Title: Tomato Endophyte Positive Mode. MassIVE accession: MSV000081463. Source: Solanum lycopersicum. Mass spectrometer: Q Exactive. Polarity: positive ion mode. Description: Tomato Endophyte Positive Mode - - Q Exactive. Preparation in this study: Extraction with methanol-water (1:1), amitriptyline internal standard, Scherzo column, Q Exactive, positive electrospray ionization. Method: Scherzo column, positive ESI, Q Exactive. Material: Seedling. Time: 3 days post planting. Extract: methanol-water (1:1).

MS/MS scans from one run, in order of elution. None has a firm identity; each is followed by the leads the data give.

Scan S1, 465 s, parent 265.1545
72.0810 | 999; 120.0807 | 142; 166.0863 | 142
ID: Likely Valylphenylalanine, CC(C)C(N)C(=O)NC(Cc1ccccc1)C(=O)O or a close isomer (C14H20N2O3, [M+H]+). Class: Carboxylic acids and derivatives. (p = 0.77).
Candidates for C14H20N2O3 [M+H]+, with the chance of each: Valylphenylalanine, CC(C)C(N)C(=O)NC(Cc1ccccc1)C(=O)O (77%); not listed (23%)
Peak formulas, by exact mass: 166.0863 = C9H12NO2+ (loss of C5H9NO); 120.0807 = C8H10N+; 72.0810 = C4H10N+

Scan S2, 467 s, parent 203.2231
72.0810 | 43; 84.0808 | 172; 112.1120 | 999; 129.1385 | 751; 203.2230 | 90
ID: Spermine, NCCCNCCCCNCCCN; C10H26N4, [M+H]+. No standard was run. Much of the strong signal is not assigned to this ion.

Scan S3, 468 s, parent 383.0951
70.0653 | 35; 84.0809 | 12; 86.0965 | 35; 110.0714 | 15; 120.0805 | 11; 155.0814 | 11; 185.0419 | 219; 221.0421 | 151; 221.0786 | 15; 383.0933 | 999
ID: Precursor loses C6H10O5 to 221.0421. Low-mass fragments fit 155.0814 C7H11N2O2+, 120.0805 C8H10N+, 110.0714 C5H8N3+, 86.0965 C5H12N+, 84.0809 C5H10N+, 70.0653 C4H8N+. Often a marker: 86.0965 (leucine or isoleucine immonium), 70.0653 (proline immonium); isomers are possible. Ranked ion formulas (unconfirmed): C14H19N6O3S2+ (100% of fragment height). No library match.

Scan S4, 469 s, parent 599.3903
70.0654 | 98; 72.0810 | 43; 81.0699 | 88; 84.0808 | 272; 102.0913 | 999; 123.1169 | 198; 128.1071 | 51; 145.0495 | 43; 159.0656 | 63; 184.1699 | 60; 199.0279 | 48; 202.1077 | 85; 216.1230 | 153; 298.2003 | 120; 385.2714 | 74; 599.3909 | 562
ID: Low-mass fragments fit 128.1071 C7H14NO+, 123.1169 C9H15+, 102.0913 C5H12NO+, 84.0808 C5H10N+, 81.0699 C6H9+, 70.0654 C4H8N+. Often a marker: 84.0808 (lysine or pipecolate immonium); isomers are possible. Ranked ion formulas (unconfirmed): C31H55N2O9+ (92% of fragment height). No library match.

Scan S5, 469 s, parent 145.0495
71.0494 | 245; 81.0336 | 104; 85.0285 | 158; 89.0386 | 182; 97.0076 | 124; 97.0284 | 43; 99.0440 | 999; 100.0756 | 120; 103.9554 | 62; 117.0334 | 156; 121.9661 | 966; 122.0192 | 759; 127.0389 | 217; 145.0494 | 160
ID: Ion formula C6H9O4+; adduct and structure open. Much of the strong signal is not assigned to this ion.

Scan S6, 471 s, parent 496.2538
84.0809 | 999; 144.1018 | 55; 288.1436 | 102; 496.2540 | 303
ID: Best ion formula, uncertain: C25H38NO9+. (p = 0.51).
Peak formulas, by exact mass: 496.2540 = C25H38NO9+ (precursor); 288.1436 = C13H22NO6+; 144.1018 = C7H14NO2+; 84.0809 = C5H10N+

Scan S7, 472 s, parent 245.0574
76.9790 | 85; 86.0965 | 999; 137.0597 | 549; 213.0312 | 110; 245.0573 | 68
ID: Precursor loses CH4O to 213.0312. Low-mass fragments fit 86.0965 C5H12N+. Often a marker: 86.0965 (leucine or isoleucine immonium); isomers are possible. Formula: undetermined. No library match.

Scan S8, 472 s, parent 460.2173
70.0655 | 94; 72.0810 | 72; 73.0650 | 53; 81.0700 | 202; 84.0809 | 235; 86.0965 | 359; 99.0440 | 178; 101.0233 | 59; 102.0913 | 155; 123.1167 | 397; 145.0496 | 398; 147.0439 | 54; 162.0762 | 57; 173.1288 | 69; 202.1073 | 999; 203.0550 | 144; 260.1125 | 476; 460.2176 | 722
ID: Best ion formula, uncertain: C21H34NO10+. (p = 0.58).
Candidates for C21H33NO10 [M+H]+, with the chance of each: CC1(C)CC(OC(=O)CCC(=O)O)CC(C)(C)N1CCOC(=O)CCC(=O)OCC(=O)O (in silico) (11%); not listed (89%)
Peak formulas, by exact mass: 460.2176 = C21H34NO10+ (precursor); 260.1125 = C11H18NO6+; 203.0550 = C8H11O6+; 202.1073 = C9H16NO4+; 162.0762 = C6H12NO4+; 147.0439 = C9H7O2+; 145.0496 = C6H9O4+; 123.1167 = C9H15+; 102.0913 = C5H12NO+; 101.0233 = C4H5O3+; 99.0440 = C5H7O2+; 86.0965 = C5H12N+; 84.0809 = C5H10N+; 81.0700 = C6H9+; 73.0650 = C4H9O+; 72.0810 = C4H10N+; 70.0655 = C4H8N+

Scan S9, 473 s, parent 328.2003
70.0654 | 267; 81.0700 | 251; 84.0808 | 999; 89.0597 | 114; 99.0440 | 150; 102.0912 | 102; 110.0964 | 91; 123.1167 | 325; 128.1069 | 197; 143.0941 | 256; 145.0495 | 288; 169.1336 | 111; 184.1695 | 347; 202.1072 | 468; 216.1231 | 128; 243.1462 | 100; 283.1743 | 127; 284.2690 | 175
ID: Low-mass fragments fit 169.1336 C9H17N2O+, 128.1069 C7H14NO+, 123.1167 C9H15+, 110.0964 C7H12N+, 102.0912 C5H12NO+, 99.0440 C5H7O2+, 89.0597 C4H9O2+, 84.0808 C5H10N+, 81.0700 C6H9+, 70.0654 C4H8N+. Often a marker: 84.0808 (lysine or pipecolate immonium), 70.0654 (proline immonium); isomers are possible. Formula: undetermined. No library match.

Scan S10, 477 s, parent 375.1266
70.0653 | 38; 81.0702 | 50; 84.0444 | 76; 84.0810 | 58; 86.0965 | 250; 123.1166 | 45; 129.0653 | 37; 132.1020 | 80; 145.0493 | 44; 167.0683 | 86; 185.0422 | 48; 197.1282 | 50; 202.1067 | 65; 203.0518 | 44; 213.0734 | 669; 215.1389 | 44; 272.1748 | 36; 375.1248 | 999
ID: Precursor loses C6H10O5 to 213.0734. Low-mass fragments fit 132.1020 C6H14NO2+, 129.0653 C5H9N2O2+, 123.1166 C9H15+, 86.0965 C5H12N+, 84.0810 C5H10N+, 84.0444 C4H6NO+, 81.0702 C6H9+, 70.0653 C4H8N+. Often a marker: 86.0965 (leucine or isoleucine immonium); isomers are possible. Formula: undetermined. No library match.

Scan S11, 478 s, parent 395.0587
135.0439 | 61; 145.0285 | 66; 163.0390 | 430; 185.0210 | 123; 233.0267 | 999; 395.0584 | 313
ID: [M+Na]+ of C15H16O11; best candidate, uncertain: 2-O-caffeoylglucaric acid, O=C(C=Cc1ccc(O)c(O)c1)OC(C(=O)O)C(O)C(O)C(O)C(=O)O. Class: Organooxygen compounds. (p = 0.60).
Candidates for C15H16O11 [M+Na]+, with the chance of each: 2-O-caffeoylglucaric acid, O=C(C=Cc1ccc(O)c(O)c1)OC(C(=O)O)C(O)C(O)C(O)C(=O)O (60%); O=C(C=Cc1ccc(O)c(O)c1)OC(=O)C(O)C(O)C(O)C(O)C(=O)O (4%); not listed (36%)
Peak formulas, by exact mass: 395.0584 = C15H16NaO11+ (precursor); 233.0267 = C6H10NaO8+; 185.0210 = C9H6NaO3+; 163.0390 = C9H7O3+; 145.0285 = C9H5O2+; 135.0439 = C8H7O2+

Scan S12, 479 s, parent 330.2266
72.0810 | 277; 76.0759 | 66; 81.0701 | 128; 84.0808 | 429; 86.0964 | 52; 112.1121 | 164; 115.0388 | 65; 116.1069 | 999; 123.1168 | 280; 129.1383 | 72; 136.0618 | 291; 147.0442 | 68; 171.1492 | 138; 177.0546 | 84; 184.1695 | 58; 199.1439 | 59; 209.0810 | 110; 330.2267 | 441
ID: Likely formula C17H31NO5 ([M+H]+, ion C17H32NO5+). Class: Fatty Acyls. A better scan would help confirm this. (p = 0.83).
Candidates for C17H31NO5 [M+H]+, with the chance of each: COCCN1C(C)(C)CC(OC(=O)CCCC(=O)O)CC1(C)C (in silico) (7%); COCCN1C(C)(C)CC(OC(=O)CCC(=O)OC)CC1(C)C (in silico) (5%); not listed (88%)
Peak formulas, by exact mass: 330.2267 = C17H32NO5+ (precursor); 184.1695 = C11H22NO+; 177.0546 = C10H9O3+; 147.0442 = C9H7O2+; 123.1168 = C9H15+; 116.1069 = C6H14NO+; 115.0388 = C5H7O3+; 112.1121 = C7H14N+; 86.0964 = C5H12N+; 84.0808 = C5H10N+; 81.0701 = C6H9+; 76.0759 = C3H10NO+; 72.0810 = C4H10N+

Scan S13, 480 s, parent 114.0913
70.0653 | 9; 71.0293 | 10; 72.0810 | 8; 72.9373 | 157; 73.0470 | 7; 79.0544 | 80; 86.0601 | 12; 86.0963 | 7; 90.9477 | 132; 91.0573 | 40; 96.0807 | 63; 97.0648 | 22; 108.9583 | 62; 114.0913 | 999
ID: Best ion formula, uncertain: C6H12NO+.

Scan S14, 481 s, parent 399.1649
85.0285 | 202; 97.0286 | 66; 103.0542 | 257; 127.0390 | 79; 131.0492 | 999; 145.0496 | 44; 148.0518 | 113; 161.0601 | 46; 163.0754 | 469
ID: Tentatively COc1cc(C=CCO)ccc1OC(CO)COC1OC(CO)C(O)C(O)C1O or a related isomer (C19H28O10, [M+H-H2O]+). (p = 0.51).
Candidates for C19H28O10 [M+H-H2O]+, with the chance of each: COc1cc(C=CCO)ccc1OC(CO)COC1OC(CO)C(O)C(O)C1O (14%); COc1cc(C=CCOC(CO)COC2OC(CO)C(O)C(O)C2O)ccc1O (4%); not listed (82%)
Peak formulas, by exact mass: 163.0754 = C10H11O2+; 161.0601 = C10H9O2+; 148.0518 = C9H8O2+•; 145.0496 = C6H9O4+; 131.0492 = C9H7O+; 127.0390 = C6H7O3+; 103.0542 = C8H7+; 97.0286 = C5H5O2+; 85.0285 = C4H5O2+

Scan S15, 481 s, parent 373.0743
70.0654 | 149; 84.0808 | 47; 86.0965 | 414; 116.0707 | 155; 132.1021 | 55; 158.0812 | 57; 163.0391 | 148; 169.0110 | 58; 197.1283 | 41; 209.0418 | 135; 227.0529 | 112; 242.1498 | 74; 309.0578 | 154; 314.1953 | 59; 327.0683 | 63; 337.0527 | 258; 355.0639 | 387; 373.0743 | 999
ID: Precursor loses H2O to 355.0639, 2 H2O to 337.0527, CH2O2 to 327.0683, CH2O2 + H2O to 309.0578. Low-mass fragments fit 158.0812 C7H12NO3+, 132.1021 C6H14NO2+, 116.0707 C5H10NO2+, 86.0965 C5H12N+, 84.0808 C5H10N+, 70.0654 C4H8N+. Often a marker: 86.0965 (leucine or isoleucine immonium), 70.0654 (proline immonium); isomers are possible. Ranked ion formulas (unconfirmed): C17H19ClN2NaO2S+ (92% of fragment height). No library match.

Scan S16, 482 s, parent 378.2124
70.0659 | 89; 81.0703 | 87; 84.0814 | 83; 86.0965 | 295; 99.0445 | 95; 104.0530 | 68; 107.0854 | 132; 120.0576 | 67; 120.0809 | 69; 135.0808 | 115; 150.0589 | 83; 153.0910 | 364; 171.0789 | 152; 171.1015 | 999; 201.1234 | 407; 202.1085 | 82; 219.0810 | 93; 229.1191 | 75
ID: Best ion formula, uncertain: C17H32NO8+. The call may need more than this one scan. (p = 0.52).
Peak formulas, by exact mass: 171.1015 = C9H15O3+; 153.0910 = C9H13O2+; 135.0808 = C9H11O+; 107.0854 = C8H11+; 99.0445 = C5H7O2+; 81.0703 = C6H9+

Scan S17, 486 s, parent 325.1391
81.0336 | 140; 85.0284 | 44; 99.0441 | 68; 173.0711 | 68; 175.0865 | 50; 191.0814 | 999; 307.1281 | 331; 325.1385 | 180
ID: Likely Quinoxalinedione + 2Methyl +, Cc1cc2[nH]c(=O)c(=O)n(CC(O)C(O)C(O)CO)c2cc1C (C15H20N2O6, [M+H]+). Class: Diazanaphthalenes. (p = 0.83).
Candidates for C15H20N2O6 [M+H]+, with the chance of each: Quinoxalinedione + 2Methyl +, Cc1cc2[nH]c(=O)c(=O)n(CC(O)C(O)C(O)CO)c2cc1C (83%); not listed (17%)
Peak formulas, by exact mass: 325.1385 = C15H21N2O6+ (precursor); 307.1281 = C15H19N2O5+ (loss of H2O); 191.0814 = C10H11N2O2+ (piece *n1c(=O)c(=O)[nH]c2cc(C)c(C)cc21); 175.0865 = C10H11N2O+; 173.0711 = C10H9N2O+; 99.0441 = C5H7O2+; 85.0284 = C4H5O2+; 81.0336 = C5H5O+

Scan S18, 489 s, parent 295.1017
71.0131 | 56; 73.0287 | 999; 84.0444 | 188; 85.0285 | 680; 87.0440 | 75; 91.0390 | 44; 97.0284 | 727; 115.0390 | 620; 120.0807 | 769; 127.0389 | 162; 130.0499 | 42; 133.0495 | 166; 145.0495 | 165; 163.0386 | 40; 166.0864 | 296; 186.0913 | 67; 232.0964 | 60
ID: Precursor loses C6H10O5 to 133.0495, C6H12O6 to 115.0390. Low-mass fragments fit 145.0495 C6H9O4+, 133.0495 C5H9O4+, 127.0389 C6H7O3+, 115.0390 C5H7O3+, 97.0284 C5H5O2+, 87.0440 C4H7O2+, 85.0285 C4H5O2+, 84.0444 C4H6NO+, 73.0287 C3H5O2+, 71.0131 C3H3O2+. Often a marker: 84.0444 (glutamate or glutamine fragment); isomers are possible. Formula: undetermined. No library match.

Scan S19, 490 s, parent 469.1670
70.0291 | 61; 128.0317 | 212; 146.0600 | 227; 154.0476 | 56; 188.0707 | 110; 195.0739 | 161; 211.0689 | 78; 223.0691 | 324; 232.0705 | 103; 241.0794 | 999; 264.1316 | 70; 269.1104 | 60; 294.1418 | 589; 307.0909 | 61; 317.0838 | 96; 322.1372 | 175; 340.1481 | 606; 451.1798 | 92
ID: Ion formula C20H30NaO11+; adduct and structure open.

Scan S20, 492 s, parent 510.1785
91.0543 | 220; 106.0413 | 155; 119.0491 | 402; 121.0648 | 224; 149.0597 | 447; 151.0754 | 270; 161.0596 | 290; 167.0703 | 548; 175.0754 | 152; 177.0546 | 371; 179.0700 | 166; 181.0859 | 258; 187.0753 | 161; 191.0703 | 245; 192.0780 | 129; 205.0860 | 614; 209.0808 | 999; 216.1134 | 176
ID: Likely formula C24H31NO9S ([M+H]+, ion C24H32NO9S+). (p = 0.78).
Candidates for C24H31NO9S [M+H]+, with the chance of each: COc1cc(C=CCO)ccc1OC(CO)C(SCC(N)C(=O)O)c1cc(OC)c(O)c(OC)c1 (in silico) (11%); COc1cc(C(SCC(N)C(=O)O)C(CO)Oc2c(OC)cc(C=CCO)cc2OC)ccc1O (in silico) (4%); not listed (85%)
Peak formulas, by exact mass: 209.0808 = C11H13O4+; 205.0860 = C12H13O3+; 192.0780 = C11H12O3+•; 191.0703 = C11H11O3+; 187.0753 = C12H11O2+; 181.0859 = C10H13O3+; 179.0700 = C10H11O3+; 177.0546 = C10H9O3+; 175.0754 = C11H11O2+; 167.0703 = C9H11O3+; 161.0596 = C10H9O2+; 151.0754 = C9H11O2+; 149.0597 = C9H9O2+; 121.0648 = C8H9O+; 119.0491 = C8H7O+; 106.0413 = C7H6O+•; 91.0543 = C7H7+

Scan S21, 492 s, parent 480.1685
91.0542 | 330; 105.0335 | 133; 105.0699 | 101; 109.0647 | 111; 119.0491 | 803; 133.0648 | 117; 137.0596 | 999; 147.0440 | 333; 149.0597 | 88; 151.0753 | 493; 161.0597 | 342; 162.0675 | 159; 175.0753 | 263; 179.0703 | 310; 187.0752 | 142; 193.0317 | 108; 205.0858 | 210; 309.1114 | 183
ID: Best ion formula, uncertain: C23H30NO8S+. (p = 0.79).
Peak formulas, by exact mass: 309.1114 = C19H17O4+; 205.0858 = C12H13O3+; 193.0317 = C10H9O2S+; 187.0752 = C12H11O2+; 179.0703 = C10H11O3+; 175.0753 = C11H11O2+; 162.0675 = C10H10O2+•; 161.0597 = C10H9O2+; 151.0753 = C9H11O2+; 149.0597 = C9H9O2+; 147.0440 = C9H7O2+; 137.0596 = C8H9O2+; 133.0648 = C9H9O+; 119.0491 = C8H7O+; 109.0647 = C7H9O+; 105.0699 = C8H9+; 105.0335 = C7H5O+; 91.0542 = C7H7+

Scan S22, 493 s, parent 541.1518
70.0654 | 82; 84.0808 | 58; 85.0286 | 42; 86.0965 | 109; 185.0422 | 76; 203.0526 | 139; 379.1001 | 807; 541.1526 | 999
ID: Precursor loses C6H10O5 to 379.1001. Low-mass fragments fit 86.0965 C5H12N+, 85.0286 C4H5O2+, 84.0808 C5H10N+, 70.0654 C4H8N+. Ranked ion formulas (unconfirmed): C20H33N2O11S2+ (93% of fragment height). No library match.

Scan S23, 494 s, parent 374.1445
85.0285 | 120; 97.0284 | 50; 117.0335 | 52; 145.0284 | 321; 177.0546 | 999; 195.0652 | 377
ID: Tentatively COc1cc(C=CC(=O)O)ccc1OC1OC(CO)C(O)C(O)C1O or a related isomer (C16H20O9, [M+NH4]+). Class: Organooxygen compounds. (p = 0.61).
Candidates for C16H20O9 [M+NH4]+, with the chance of each: COc1cc(C=CC(=O)O)ccc1OC1OC(CO)C(O)C(O)C1O (61%); Feruloyl Hexoside, COc1cc(C=CC(=O)OC2OC(CO)C(O)C(O)C2O)ccc1O (12%); not listed (27%)
Peak formulas, by exact mass: 195.0652 = C10H11O4+; 177.0546 = C10H9O3+; 145.0284 = C9H5O2+; 117.0335 = C8H5O+; 97.0284 = C5H5O2+; 85.0285 = C4H5O2+

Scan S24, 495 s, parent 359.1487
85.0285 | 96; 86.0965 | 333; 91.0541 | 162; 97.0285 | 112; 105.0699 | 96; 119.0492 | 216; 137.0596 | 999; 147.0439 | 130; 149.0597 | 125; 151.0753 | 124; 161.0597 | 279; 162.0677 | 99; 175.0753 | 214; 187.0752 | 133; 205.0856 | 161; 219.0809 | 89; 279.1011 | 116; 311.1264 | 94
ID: Low-mass fragments fit 105.0699 C8H9+, 97.0285 C5H5O2+, 91.0541 C7H7+, 86.0965 C5H12N+, 85.0285 C4H5O2+. Often a marker: 91.0541 (benzyl or tropylium), 86.0965 (leucine or isoleucine immonium); isomers are possible. Formula: undetermined. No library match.

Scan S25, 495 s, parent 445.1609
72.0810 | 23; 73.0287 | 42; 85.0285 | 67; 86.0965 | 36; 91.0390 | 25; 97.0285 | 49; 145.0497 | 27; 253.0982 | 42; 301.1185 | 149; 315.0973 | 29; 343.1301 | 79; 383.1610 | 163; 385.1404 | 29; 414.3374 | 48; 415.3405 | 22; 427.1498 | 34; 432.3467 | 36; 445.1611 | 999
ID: Likely formula C17H30N2O8S ([M+Na]+, ion C17H30N2NaO8S+). (p = 0.73).
Candidates for C17H30N2O8S [M+Na]+, with the chance of each: CC(O)(CC(=O)O)CC(=O)SCCNC(=O)CCNC(=O)C(O)C(C)(C)CO (in silico) (10%); not listed (90%)
Peak formulas, by exact mass: 445.1611 = C17H30N2NaO8S+ (precursor); 427.1498 = C17H28N2NaO7S+ (loss of H2O); 385.1404 = C15H26N2NaO6S+ (loss of C2H4O2); 383.1610 = C16H28N2NaO5S+ (loss of CH2O3); 343.1301 = C13H24N2NaO5S+; 315.0973 = C11H20N2NaO5S+; 253.0982 = C10H18N2NaO2S+; 145.0497 = C6H9O4+; 97.0285 = C5H5O2+; 91.0390 = C3H7O3+; 86.0965 = C5H12N+; 85.0285 = C4H5O2+; 73.0287 = C3H5O2+; 72.0810 = C4H10N+
